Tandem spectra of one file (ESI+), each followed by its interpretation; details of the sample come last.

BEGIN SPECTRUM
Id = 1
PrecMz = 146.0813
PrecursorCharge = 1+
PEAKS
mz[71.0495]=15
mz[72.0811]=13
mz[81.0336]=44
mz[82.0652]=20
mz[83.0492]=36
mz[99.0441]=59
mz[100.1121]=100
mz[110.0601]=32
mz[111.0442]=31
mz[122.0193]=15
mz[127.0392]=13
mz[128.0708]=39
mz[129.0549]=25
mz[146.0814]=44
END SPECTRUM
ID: Losses from the precursor: NH3 to 129.0549, H2O to 128.0708, H2O + NH3 to 111.0442, 2 H2O to 110.0601. Ion C6H12NO3+, likely [M+H]+ of C6H11NO3; structure open. A better scan would help confirm this. (p = 0.75). Retention 9 s.

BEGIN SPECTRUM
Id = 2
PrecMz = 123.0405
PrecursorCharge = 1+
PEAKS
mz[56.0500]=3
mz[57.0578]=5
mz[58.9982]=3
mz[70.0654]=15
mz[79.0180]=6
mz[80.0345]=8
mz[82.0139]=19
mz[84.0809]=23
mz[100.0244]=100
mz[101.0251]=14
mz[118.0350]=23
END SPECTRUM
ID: Likely magnesium adduct ion: MgC4H7N2O+. (p = 0.60). Retention 12 s.

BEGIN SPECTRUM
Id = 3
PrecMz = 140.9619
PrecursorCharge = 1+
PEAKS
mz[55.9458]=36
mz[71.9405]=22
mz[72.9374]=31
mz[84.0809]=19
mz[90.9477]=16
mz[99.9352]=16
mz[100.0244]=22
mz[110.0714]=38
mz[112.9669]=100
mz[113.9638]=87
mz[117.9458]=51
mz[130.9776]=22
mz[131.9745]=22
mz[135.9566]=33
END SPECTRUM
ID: Reads as inorganic or metal-containing ion. (p = 0.80). Retention 12 s.

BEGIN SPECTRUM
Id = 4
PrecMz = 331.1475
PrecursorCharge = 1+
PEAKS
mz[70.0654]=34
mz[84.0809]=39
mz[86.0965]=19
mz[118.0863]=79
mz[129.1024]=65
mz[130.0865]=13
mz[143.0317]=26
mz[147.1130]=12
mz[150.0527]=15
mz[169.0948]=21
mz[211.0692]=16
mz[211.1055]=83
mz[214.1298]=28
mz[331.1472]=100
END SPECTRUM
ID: Losses from the precursor: C6H10O5 to 169.0948. Fragments: 211.1055 C8H16N2NaO3+, 129.1024 C6H13N2O+, 118.0863 C5H12NO2+, 84.0809 C5H10N+. Ion C12H24N2NaO7+, likely [M+Na]+ of C12H24N2O7; structure open. (p = 0.77). Retention 15 s.

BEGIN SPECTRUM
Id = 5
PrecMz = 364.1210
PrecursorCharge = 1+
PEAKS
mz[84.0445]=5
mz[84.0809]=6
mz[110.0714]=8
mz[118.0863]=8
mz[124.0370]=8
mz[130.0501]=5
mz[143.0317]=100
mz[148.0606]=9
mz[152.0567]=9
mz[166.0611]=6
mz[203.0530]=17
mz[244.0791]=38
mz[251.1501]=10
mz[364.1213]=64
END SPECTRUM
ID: Fragments: 251.1501 C11H23O6+, 244.0791 C8H15NNaO6+, 203.0530 C6H12NaO6+, 143.0317 C4H8NaO4+. Tentative composition C12H23NNaO10+. (p = 0.69). Retention 16 s.

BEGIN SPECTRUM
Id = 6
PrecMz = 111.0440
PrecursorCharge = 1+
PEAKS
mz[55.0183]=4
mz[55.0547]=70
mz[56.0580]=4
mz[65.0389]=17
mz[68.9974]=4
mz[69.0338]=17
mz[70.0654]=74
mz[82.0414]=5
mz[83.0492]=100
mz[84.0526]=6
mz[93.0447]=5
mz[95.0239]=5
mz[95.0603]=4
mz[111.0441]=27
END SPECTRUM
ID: Losses from the precursor: CO to 83.0492, C2H2O to 69.0338, CH2O2 to 65.0389. Low-mass fragments fit 83.0492 C5H7O+, 69.0338 C4H5O+, 65.0389 C5H5+, 55.0547 C4H7+. No confident formula. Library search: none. Retention 16 s.

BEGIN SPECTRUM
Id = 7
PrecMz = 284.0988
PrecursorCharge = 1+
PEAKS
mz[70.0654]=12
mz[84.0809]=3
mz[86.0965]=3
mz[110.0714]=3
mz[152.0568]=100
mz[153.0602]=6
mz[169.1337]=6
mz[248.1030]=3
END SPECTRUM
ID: Losses from the precursor: C5H8O4 to 152.0568. Main product ions: 152.0568 C5H6N5O+, 70.0654 C4H8N+. [M+H]+ of C10H13N5O5; best candidate, uncertain: Guanosine, Nc1nc2c(ncn2C2OC(CO)C(O)C2O)c(=O)[nH]1. (p = 0.65). Retention 23 s.
Ranked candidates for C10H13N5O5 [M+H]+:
- Guanosine, Nc1nc2c(ncn2C2OC(CO)C(O)C2O)c(=O)[nH]1: 65%
- not listed: 35%

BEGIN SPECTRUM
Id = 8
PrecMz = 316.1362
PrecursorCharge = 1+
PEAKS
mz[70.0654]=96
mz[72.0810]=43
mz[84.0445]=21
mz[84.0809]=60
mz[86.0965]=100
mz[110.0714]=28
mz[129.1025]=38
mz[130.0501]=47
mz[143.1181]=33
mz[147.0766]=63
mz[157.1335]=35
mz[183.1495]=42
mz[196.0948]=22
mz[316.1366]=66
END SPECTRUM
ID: Main product ions: 130.0501 C5H8NO3+, 86.0965 C5H12N+, 84.0809 C5H10N+, 70.0654 C4H8N+. [M+Na]+ of C12H23NO7; a weak lead is CC(C)CC(NC(C=O)C(O)C(O)C(O)CO)C(=O)O or something close to it. (p = 0.58). Retention 24 s.
Ranked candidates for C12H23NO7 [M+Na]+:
- CC(C)CC(NC(C=O)C(O)C(O)C(O)CO)C(=O)O: 31%
- CCC(C)C(NC(C=O)C(O)C(O)C(O)CO)C(=O)O (in silico): 6%
- not listed: 63%

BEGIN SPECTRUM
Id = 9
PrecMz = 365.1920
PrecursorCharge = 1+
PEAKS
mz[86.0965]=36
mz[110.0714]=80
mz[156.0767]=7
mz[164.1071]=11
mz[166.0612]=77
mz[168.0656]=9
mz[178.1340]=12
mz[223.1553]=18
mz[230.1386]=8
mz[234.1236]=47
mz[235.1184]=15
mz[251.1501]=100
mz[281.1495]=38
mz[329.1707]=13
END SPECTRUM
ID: Losses from the precursor: 2 H2O to 329.1707. Tentative composition C15H29N2O8+. The call may need more than this one scan. Retention 24 s.

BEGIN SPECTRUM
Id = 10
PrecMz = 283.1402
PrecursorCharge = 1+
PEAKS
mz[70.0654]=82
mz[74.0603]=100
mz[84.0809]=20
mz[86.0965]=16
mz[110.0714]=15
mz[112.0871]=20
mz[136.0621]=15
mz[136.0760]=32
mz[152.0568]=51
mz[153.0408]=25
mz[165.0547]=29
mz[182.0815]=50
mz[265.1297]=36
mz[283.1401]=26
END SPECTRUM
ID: Losses from the precursor: H2O to 265.1297. Ion C12H19N4O4+, likely [M+H]+ of C12H18N4O4; structure open. A better scan would help confirm this. (p = 0.87). Retention 26 s.
Ranked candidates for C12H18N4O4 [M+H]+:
- N=C(N)NCCCC(C(=O)O)n1c(C=O)ccc1CO (in silico): 12%
- NC(N)=NCCCC(N=Cc1ccc(CO)o1)C(=O)O: 8%
- not listed: 80%

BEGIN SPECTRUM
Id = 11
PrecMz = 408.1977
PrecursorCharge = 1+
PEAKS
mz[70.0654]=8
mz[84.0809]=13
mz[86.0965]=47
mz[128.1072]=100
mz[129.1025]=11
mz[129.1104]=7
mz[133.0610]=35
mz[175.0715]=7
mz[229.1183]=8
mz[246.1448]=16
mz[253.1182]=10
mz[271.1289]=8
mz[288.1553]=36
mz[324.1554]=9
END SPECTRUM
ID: Losses from the precursor: C6H10O5 to 246.1448. Fragment formulas: 288.1553 C12H22N3O5+, 246.1448 C10H20N3O4+, 133.0610 C4H9N2O3+, 128.1072 C7H14NO+, 86.0965 C5H12N+, 84.0809 C5H10N+. Ion C16H30N3O9+, likely [M+H]+ of C16H29N3O9; structure open. (p = 0.90). Retention 27 s.

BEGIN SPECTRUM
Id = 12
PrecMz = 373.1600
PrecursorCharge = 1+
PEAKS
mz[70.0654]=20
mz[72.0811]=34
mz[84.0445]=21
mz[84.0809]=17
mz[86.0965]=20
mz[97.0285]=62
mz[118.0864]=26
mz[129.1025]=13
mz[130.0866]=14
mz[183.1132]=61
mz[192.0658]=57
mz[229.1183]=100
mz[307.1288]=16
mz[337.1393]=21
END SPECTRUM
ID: Losses from the precursor: 2 H2O to 337.1393. Main product ions: 229.1183 C10H17N2O4+, 183.1132 C9H15N2O2+, 97.0285 C5H5O2+. Tentative composition C16H25N2O8+. (p = 0.80). Retention 32 s.

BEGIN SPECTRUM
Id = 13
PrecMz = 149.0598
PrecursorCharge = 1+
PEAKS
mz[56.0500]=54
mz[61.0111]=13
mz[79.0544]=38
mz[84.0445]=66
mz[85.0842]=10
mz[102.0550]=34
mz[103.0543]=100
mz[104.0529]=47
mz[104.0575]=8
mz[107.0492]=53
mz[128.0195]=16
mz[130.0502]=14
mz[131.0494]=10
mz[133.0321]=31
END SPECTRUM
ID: Losses from the precursor: H2O to 131.0494, C2H2O to 107.0492, CH2O2 to 103.0543. Fragment formulas: 131.0494 C9H7O+, 107.0492 C7H7O+, 103.0543 C8H7+, 79.0544 C6H7+. Ion C9H9O2+, likely [M+H]+ of C9H8O2; structure open. Much of the strong signal is not assigned to this ion. Retention 33 s.

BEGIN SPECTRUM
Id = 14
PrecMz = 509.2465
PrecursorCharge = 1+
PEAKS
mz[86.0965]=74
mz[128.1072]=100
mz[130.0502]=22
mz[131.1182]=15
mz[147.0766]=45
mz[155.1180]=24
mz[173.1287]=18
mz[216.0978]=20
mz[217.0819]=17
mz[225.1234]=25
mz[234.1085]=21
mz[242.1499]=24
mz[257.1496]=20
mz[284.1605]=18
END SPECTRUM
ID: Main product ions: 225.1234 C11H17N2O3+, 147.0766 C5H11N2O3+, 128.1072 C7H14NO+, 86.0965 C5H12N+. Ion C20H37N4O11+, likely [M+H]+ of C20H36N4O11; structure open. (p = 0.78). Retention 34 s.

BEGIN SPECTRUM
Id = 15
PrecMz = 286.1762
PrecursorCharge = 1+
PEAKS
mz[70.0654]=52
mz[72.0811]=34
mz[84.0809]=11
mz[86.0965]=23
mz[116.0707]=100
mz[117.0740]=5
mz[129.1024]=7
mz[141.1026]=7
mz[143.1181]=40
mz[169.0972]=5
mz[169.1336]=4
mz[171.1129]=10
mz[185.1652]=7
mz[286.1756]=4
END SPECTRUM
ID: Peaks explained: 143.1181 C7H15N2O+, 116.0707 C5H10NO2+, 72.0811 C4H10N+, 70.0654 C4H8N+. [M+H]+ of C13H23N3O4; a weak lead is Ala-Val-Pro, CC(N)C(=O)NC(C(=O)N1CCCC1C(=O)O)C(C)C or something close to it. Likely class: Carboxylic acids and derivatives. (p = 0.52). Retention 35 s.
Ranked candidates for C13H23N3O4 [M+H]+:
- Ala-Val-Pro, CC(N)C(=O)NC(C(=O)N1CCCC1C(=O)O)C(C)C: 32%
- Val-Ala-Pro, CC(NC(=O)C(N)C(C)C)C(=O)N1CCCC1C(=O)O: 4%
- CC(C)CC(N)C(=O)NCC(=O)N1CCCC1C(=O)O: 4%
- not listed: 60%

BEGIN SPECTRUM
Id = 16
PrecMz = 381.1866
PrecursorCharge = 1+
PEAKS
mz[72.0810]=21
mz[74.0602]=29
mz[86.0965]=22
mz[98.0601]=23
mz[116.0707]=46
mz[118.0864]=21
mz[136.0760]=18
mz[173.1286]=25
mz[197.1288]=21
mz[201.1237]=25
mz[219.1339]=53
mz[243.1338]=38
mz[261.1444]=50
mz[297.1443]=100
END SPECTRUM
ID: Losses from the precursor: C6H10O5 to 219.1339, C6H12O6 to 201.1237. Fragments: 297.1443 C14H21N2O5+, 261.1444 C11H21N2O5+, 243.1338 C11H19N2O4+, 219.1339 C9H19N2O4+, 116.0707 C5H10NO2+, 74.0602 C3H8NO+. Ion C15H29N2O9+, likely [M+H]+ of C15H28N2O9; structure open. (p = 0.83). Retention 36 s.

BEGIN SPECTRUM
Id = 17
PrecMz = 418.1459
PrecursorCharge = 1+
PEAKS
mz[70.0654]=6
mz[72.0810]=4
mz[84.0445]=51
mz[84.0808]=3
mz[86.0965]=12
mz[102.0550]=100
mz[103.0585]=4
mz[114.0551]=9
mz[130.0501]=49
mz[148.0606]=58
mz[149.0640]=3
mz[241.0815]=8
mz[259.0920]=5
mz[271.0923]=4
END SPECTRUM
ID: Assigned ions: 148.0606 C5H10NO4+, 102.0550 C4H8NO2+. Ion C16H24N3O10+, likely [M+H]+ of C16H23N3O10; structure open. (p = 0.80). Retention 44 s.

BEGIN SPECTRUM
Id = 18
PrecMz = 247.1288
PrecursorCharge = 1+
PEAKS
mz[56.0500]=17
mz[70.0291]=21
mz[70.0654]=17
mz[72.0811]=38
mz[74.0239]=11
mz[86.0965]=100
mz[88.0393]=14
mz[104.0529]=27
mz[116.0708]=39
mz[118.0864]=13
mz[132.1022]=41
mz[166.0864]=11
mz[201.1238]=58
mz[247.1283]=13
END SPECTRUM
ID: Losses from the precursor: CH2O2 to 201.1238, C5H7NO3 to 118.0864. Fragment formulas: 201.1238 C9H17N2O3+, 132.1022 C6H14NO2+, 116.0708 C5H10NO2+, 86.0965 C5H12N+, 72.0811 C4H10N+, 70.0291 C3H4NO+. Ion C10H19N2O5+, likely [M+H]+ of C10H18N2O5; structure open. (p = 0.99). Retention 47 s.
Ranked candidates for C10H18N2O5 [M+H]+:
- Asp-Ile, CCC(C)C(NC(=O)C(N)CC(=O)O)C(=O)O: 30%
- aspartylleucine, CC(C)CC(NC(=O)C(N)CC(=O)O)C(=O)O: 18%
- not listed: 52%

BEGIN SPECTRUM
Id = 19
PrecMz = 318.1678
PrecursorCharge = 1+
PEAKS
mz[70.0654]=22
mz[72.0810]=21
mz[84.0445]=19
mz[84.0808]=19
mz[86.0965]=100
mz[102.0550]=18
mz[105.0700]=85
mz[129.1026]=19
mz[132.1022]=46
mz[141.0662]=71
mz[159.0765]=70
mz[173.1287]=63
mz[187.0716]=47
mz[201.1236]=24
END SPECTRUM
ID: Low-mass fragments fit 173.1287 C8H17N2O2+, 159.0765 C6H11N2O3+, 141.0662 C6H9N2O2+, 105.0700 C8H9+, 86.0965 C5H12N+. Often a marker: 86.0965 (leucine or isoleucine immonium); isomers are possible. No confident formula. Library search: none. Retention 50 s.

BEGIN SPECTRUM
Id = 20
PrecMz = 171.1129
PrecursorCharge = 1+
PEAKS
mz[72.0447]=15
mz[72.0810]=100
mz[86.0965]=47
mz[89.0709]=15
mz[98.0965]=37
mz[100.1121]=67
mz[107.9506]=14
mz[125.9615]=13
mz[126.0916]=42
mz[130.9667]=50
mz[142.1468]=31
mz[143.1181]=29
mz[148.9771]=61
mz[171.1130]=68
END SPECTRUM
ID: Losses from the precursor: CO to 143.1181, CH3NO to 126.0916. Peaks explained: 100.1121 C6H14N+, 72.0810 C4H10N+. Ion C8H15N2O2+, likely [M+H]+ of C8H14N2O2; structure open. (p = 0.87). Retention 54 s.
Ranked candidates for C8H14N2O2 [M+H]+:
- 2-methyl-5-propan-2-yl-2,5-dihydropyrazine-3,6-diol, CC1N=C(O)C(C(C)C)N=C1O: 39%
- 3-methyl-6-propylpiperazine-2,5-dione, CCCC1NC(=O)C(C)NC1=O: 7%
- 2-(2-hydroxyethyl)-4-propyl-1,4-dihydroimidazol-5-one, CCCC1N=C(CCO)NC1=O: 3%
- not listed: 51%

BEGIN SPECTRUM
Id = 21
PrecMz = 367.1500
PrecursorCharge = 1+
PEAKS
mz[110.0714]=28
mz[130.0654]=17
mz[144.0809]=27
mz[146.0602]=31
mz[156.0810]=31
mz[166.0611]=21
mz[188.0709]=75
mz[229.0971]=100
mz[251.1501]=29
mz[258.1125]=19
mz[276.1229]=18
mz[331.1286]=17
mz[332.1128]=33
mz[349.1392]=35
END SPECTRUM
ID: Losses from the precursor: H2O to 349.1392, H2O + NH3 to 332.1128, 2 H2O to 331.1286. Peaks explained: 229.0971 C13H13N2O2+, 188.0709 C11H10NO2+. Likely 1-beta-D-Glucopyranosyl-L-tryptophan, NC(Cc1cn(C2OC(CO)C(O)C(O)C2O)c2ccccc12)C(=O)O or a close isomer (C17H22N2O7, [M+H]+). (p = 0.83). Retention 62 s.
Ranked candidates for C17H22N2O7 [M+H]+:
- Tryptophan 2-C-mannoside, NC(Cc1c(C2OC(CO)C(O)C(O)C2O)[nH]c2ccccc12)C(=O)O: 30%
- 1-beta-D-Glucopyranosyl-L-tryptophan, NC(Cc1cn(C2OC(CO)C(O)C(O)C2O)c2ccccc12)C(=O)O: 22%
- O=C(O)C1Cc2c([nH]c3ccccc23)C(C(O)C(O)C(O)C(O)CO)N1: 3%
- not listed: 45%

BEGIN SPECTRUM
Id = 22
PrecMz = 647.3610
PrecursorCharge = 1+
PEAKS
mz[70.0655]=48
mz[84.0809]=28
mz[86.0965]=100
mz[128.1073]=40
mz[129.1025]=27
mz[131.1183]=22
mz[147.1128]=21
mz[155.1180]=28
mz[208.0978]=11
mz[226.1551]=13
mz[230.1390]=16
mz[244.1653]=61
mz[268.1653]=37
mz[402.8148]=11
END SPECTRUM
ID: Low-mass fragments fit 155.1180 C8H15N2O+, 128.1073 C7H14NO+, 86.0965 C5H12N+, 84.0809 C5H10N+, 70.0655 C4H8N+. Often a marker: 86.0965 (leucine or isoleucine immonium), 84.0809 (lysine or pipecolate immonium), 70.0655 (proline immonium); isomers are possible. Tentative formulas, best first: C28H51N6O11+ (90% of fragment height). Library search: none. Retention 68 s.

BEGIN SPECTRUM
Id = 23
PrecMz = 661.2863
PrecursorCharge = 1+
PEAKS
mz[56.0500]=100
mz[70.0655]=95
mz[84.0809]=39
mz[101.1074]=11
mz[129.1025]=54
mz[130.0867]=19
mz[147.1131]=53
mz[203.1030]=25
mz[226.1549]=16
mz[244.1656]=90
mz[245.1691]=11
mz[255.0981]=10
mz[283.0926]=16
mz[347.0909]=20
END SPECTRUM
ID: Main product ions: 70.0655 C4H8N+, 56.0500 C3H6N+. Ion C27H45N6O11S+, likely [M+H]+ of C27H44N6O11S; structure open. (p = 0.74). Retention 72 s.

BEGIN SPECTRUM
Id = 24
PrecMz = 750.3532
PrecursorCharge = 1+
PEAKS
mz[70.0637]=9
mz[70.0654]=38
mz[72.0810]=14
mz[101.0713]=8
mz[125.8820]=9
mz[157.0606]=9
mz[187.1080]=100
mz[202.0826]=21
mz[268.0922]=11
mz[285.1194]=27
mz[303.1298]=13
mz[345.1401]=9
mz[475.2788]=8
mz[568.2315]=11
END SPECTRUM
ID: Low-mass fragments fit 157.0606 C6H9N2O3+, 101.0713 C4H9N2O+, 72.0810 C4H10N+, 70.0654 C4H8N+. Often a marker: 70.0654 (proline immonium); isomers are possible. Tentative formulas, best first: C28H57N5O16P+ (80% of fragment height). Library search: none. Retention 73 s.

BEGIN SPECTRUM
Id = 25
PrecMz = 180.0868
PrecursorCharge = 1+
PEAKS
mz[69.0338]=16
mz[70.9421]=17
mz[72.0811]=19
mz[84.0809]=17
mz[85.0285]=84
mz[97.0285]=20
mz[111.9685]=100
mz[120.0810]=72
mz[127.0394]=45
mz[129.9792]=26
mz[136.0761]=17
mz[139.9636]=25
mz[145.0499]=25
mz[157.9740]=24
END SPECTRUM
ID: Losses from the precursor: H2O + NH3 to 145.0499. Peaks explained: 127.0394 C6H7O3+, 85.0285 C4H5O2+. Tentative composition C6H14NO5+. Much of the strong signal is not assigned to this ion. Retention 82 s.

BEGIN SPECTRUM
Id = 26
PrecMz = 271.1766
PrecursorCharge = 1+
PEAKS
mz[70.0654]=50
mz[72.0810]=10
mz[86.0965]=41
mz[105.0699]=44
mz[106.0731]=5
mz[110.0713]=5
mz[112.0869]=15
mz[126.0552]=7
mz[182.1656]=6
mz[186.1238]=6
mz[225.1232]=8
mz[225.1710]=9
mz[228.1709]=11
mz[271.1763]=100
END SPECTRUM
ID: Losses from the precursor: HNCO to 228.1709, CH2O2 to 225.1710. Assigned ions: 105.0699 C8H9+, 86.0965 C5H12N+, 70.0654 C4H8N+. Ion C12H23N4O3+, likely [M+H]+ of C12H22N4O3; structure open. (p = 0.81). Retention 82 s.

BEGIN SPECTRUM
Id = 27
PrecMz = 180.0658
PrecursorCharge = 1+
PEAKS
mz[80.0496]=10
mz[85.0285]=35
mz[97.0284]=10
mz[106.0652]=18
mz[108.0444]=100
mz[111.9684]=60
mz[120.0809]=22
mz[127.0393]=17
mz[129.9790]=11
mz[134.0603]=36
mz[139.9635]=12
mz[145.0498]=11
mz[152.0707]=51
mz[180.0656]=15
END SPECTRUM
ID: Losses from the precursor: CO to 152.0707, CH2O2 to 134.0603, C2H2O3 to 106.0652. Low-mass fragments fit 152.0707 C8H10NO2+, 120.0809 C8H10N+, 108.0444 C6H6NO+, 106.0652 C7H8N+, 85.0285 C4H5O2+. Often a marker: 120.0809 (phenylalanine immonium); isomers are possible. No confident formula. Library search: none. Retention 86 s.

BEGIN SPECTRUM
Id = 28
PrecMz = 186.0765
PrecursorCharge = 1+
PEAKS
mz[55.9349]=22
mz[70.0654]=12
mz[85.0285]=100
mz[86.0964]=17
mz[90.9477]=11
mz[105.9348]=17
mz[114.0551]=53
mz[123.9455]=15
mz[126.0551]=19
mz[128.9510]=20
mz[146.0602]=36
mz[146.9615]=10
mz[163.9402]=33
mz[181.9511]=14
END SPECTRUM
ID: Losses from the precursor: C2H4O2 to 126.0551. Tentative composition C8H12NO4+. The call may need more than this one scan. (p = 0.82). Retention 91 s.

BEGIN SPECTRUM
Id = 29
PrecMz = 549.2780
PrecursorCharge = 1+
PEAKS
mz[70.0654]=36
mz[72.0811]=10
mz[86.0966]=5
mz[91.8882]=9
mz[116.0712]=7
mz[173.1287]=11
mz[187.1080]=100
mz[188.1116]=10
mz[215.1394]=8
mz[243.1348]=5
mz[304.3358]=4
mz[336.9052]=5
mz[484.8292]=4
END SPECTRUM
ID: Low-mass fragments fit 173.1287 C8H17N2O2+, 116.0712 C5H10NO2+, 72.0811 C4H10N+, 70.0654 C4H8N+. Often a marker: 70.0654 (proline immonium); isomers are possible. Tentative formulas, best first: C26H42N2NaO9+ (72% of fragment height). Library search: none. Retention 99 s.

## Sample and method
Species: Lactobacillus gasseri
Instrument: Q Exactive
Preparation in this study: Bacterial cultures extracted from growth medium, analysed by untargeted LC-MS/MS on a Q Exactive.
Material: bacterial culture
Treatment: no bile acids (control)
Strain: G000014425 | Lactobacillus gasseri ATCC 33323 = JCM 1131
Time: 0 h
Project: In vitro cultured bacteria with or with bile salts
Tags: Bile acids, Mono-culture
